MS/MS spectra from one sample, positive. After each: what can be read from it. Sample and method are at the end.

{"title": 1, "precursor": 490.2629, "charge": "1+", "msms": [[265.143,1000,"C15H21O4+"],[87.045,612,"C4H7O2+"],[89.060,535,"C4H9O2+"],[181.086,455,"C10H13O3+"],[133.086,327],[266.147,211],[247.133,200,"C15H19O3+"],[103.039,147,"C4H7O3+"],[193.086,131,"C11H13O3+"],[131.070,124,"C6H11O3+"],[181.050,122,"C9H9O4+"],[111.045,114,"C6H7O2+"],[113.060,113,"C6H9O2+"],[311.128,96]]}
Result: C23H40NO10+; most likely C23H36O10 as [M+NH4]+. No structure assigned. Elutes at 2.2 min.

{"title": 2, "precursor": 856.5480, "charge": "1+", "msms": [[89.060,1000,"C4H9O2+"],[133.086,652],[87.045,217,"C4H7O2+"],[177.112,184,"C8H17O4+"],[856.549,94,"precursor"],[131.070,66,"C6H11O3+"],[90.063,46],[134.089,45],[175.097,44,"C8H15O4+"],[117.091,31]]}
Result: Best ion formula, uncertain: C38H82NO19+. Class: Organooxygen compounds. Elutes at 2.8 min.
Structure candidates for C38H78O19 [M+NH4]+, most likely first: CCC(CO)(COCCOCCOCCOCCOCCOCCOCCOCCO)COCCOCCOCCOCCOCCOCCOCCOCCO (in silico) (0.08); OCCOCCOCCOCCOCCOCCOCCOCCOCCCCOCCOCCOCCOCCOCCOCCOCCOCCOCCO (0.04); something else (0.88)

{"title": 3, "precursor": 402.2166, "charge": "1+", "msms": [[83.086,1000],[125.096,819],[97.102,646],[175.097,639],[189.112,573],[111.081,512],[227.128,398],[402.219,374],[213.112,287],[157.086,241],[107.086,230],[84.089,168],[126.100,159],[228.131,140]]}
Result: Fragments with one fitting formula: 111.081 C7H11O+, 107.086 C8H11+, 97.102 C7H13+, 83.086 C6H11+. Formula: undetermined. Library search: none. Elutes at 3.8 min.

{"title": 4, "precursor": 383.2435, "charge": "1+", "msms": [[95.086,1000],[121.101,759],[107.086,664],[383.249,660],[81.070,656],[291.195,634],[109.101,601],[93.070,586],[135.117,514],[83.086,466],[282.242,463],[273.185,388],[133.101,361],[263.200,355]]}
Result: Formula candidates: C21H35O6+ (95% of fragment height). Assuming C21H35O6+: main product ions: 291.195 C18H27O3+, 273.185 C18H25O2+, 263.200 C17H27O2+, 135.117 C10H15+, 121.101 C9H13+, 109.101 C8H13+, 107.086 C8H11+, 95.086 C7H11+, 93.070 C7H9+, 83.086 C6H11+, 81.070 C6H9+. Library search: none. Elutes at 4.2 min.

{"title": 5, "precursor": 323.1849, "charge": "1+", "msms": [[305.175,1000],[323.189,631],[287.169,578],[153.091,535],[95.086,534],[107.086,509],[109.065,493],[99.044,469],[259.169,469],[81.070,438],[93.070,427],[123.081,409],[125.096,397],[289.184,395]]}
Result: Precursor loses H2O to 305.175, CH2O2 + H2O to 259.169. Fragments with one fitting formula: 123.081 C8H11O+, 109.065 C7H9O+, 107.086 C8H11+, 99.044 C5H7O2+, 95.086 C7H11+, 93.070 C7H9+, 81.070 C6H9+. Formula: undetermined. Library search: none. Elutes at 4.0 min.

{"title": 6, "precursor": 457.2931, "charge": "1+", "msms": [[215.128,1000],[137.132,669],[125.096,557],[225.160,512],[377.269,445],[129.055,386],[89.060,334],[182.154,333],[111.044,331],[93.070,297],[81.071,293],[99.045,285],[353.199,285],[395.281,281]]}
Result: Fragments with one fitting formula: 137.132 C10H17+, 125.096 C8H13O+, 111.044 C6H7O2+, 99.045 C5H7O2+, 93.070 C7H9+, 89.060 C4H9O2+, 81.071 C6H9+. Formula: undetermined. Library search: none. Elutes at 4.1 min.

{"title": 7, "precursor": 406.2428, "charge": "1+", "msms": [[215.127,1000,"C11H19O4+ loss of C8H17NO4"],[371.207,896,"C19H31O7+ loss of H2O + NH3"],[125.096,858,"C8H13O+"],[227.131,854],[95.086,811,"C7H11+"],[81.070,796,"C6H9+"],[149.096,684,"C10H13O+"],[107.086,633,"C8H11+"],[245.138,571,"C12H21O5+ loss of C7H15NO3"],[189.114,558,"C12H15NO+•"],[89.060,549,"C4H9O2+"],[109.065,535,"C7H9O+"],[87.045,509,"C4H7O2+"],[99.044,503,"C5H7O2+"]]}
Result: Best ion formula, uncertain: C19H36NO8+. Elutes at 3.8 min.

{"title": 8, "precursor": 427.1929, "charge": "1+", "msms": [[427.192,1000,"precursor"],[103.076,312,"C5H11O2+"],[125.096,185,"C8H13O+"],[139.075,170,"C8H11O2+"],[89.060,162,"C4H9O2+"],[177.055,156,"C10H9O3+"],[83.086,134,"C6H11+"],[99.044,125,"C5H7O2+"],[107.086,124,"C8H11+"],[129.055,109,"C6H9O3+"],[93.070,107,"C7H9+"],[109.065,106,"C7H9O+"],[123.081,103,"C8H11O+"],[123.044,103,"C7H7O2+"]]}
Result: Best ion formula, uncertain: C19H32NaO9+. Elutes at 3.5 min.

{"title": 9, "precursor": 301.2008, "charge": "1+", "msms": [[137.060,1000,"C8H9O2+ loss of C8H20O3"],[301.201,500,"precursor"],[245.174,468,"C13H25O4+ loss of C3H4O"],[163.148,425,"C12H19+ loss of C4H10O5"],[95.086,370,"C7H11+"],[81.070,350,"C6H9+"],[107.086,271,"C8H11+ loss of C8H18O5"],[83.086,260,"C6H11+"],[121.101,243,"C9H13+ loss of C7H16O5"],[93.070,236,"C7H9+"],[173.133,235,"C13H17+ loss of C3H12O5"],[181.159,204,"C12H21O+ loss of C4H8O4"],[97.102,193,"C7H13+"],[109.102,182,"C8H13+ loss of C8H16O5"]]}
Result: C16H29O5+; most likely C16H28O5 as [M+H]+. No structure assigned. Elutes at 4.0 min.
Structure candidates for C16H28O5 [M+H]+, most likely first: 13-(oxiran-2-ylmethoxy)-13-oxotridecanoic acid, O=C(O)CCCCCCCCCCCC(=O)OCC1CO1 (0.13); 3-hydroxy-1,5-dioxacyclooctadecane-6,18-dione, O=C1CCCCCCCCCCCC(=O)OCC(O)CO1 (0.06); something else (0.81)

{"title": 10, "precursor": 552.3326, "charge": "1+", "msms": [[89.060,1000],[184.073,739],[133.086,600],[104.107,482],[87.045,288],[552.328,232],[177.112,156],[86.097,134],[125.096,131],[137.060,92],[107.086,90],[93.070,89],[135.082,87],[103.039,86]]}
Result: Fragments with one fitting formula: 125.096 C8H13O+, 107.086 C8H11+, 104.107 C5H14NO+, 103.039 C4H7O3+, 93.070 C7H9+, 89.060 C4H9O2+, 87.045 C4H7O2+, 86.097 C5H12N+. Formula: undetermined. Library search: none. Elutes at 4.0 min.

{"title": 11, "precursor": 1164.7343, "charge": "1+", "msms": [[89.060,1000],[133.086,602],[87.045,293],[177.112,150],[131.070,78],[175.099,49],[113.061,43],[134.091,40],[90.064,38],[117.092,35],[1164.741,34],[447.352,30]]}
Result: Fragments with one fitting formula: 89.060 C4H9O2+, 87.045 C4H7O2+. Formula: undetermined. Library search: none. Elutes at 3.1 min.

{"title": 12, "precursor": 1076.6790, "charge": "1+", "msms": [[89.060,1000,"C4H9O2+"],[133.086,600],[87.045,237,"C4H7O2+"],[177.112,182,"C8H17O4+"],[131.070,81,"C6H11O3+"],[1076.679,61,"precursor"],[90.064,43],[134.091,37],[175.097,37],[117.091,33],[113.060,31],[107.070,31]]}
Result: Best ion formula, uncertain: C48H102NO24+. Class: Organooxygen compounds. Elutes at 3.0 min.
Structure candidates for C48H98O24 [M+NH4]+, most likely first: OCCOCCOCCOCCOCCOCCOCCOCCOCCOCCOCCOCCCCOCCOCCOCCOCCOCCOCCOCCOCCOCCOCCOCCO (0.15); CCC(COCCOCCOCCOCCOCCOCCOCCO)(COCCOCCOCCOCCOCCOCCOCCO)COCCOCCOCCOCCOCCOCCOCCO (in silico) (0.06); something else (0.79)

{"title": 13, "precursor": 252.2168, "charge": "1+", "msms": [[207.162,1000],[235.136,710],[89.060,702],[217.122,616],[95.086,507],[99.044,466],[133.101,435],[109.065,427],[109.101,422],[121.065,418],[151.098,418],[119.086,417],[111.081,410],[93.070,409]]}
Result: Formula: undetermined. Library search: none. Elutes at 2.8 min.

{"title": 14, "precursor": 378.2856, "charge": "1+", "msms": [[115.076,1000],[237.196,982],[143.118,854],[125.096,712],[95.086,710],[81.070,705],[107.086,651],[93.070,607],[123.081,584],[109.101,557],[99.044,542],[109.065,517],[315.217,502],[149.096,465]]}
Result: Fragments with one fitting formula: 115.076 C6H11O2+, 109.101 C8H13+, 109.065 C7H9O+, 107.086 C8H11+, 99.044 C5H7O2+, 95.086 C7H11+, 93.070 C7H9+, 81.070 C6H9+. Formula: undetermined. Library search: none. Elutes at 3.9 min.

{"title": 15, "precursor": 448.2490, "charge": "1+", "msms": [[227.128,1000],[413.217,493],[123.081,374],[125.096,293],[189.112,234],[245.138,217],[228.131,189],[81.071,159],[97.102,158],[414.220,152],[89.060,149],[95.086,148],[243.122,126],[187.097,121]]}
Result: Fragments with one fitting formula: 123.081 C8H11O+, 97.102 C7H13+, 95.086 C7H11+, 89.060 C4H9O2+, 81.071 C6H9+. Formula: undetermined. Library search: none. Elutes at 3.8 min.

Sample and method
Source given for the study: environmental samples
MS platform: Q Exactive
Preparation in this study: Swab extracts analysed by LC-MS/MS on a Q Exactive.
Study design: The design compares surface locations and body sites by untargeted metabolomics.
Area: driver
Material: car surface swab
Title: MS Human habitat Group 3
Keywords: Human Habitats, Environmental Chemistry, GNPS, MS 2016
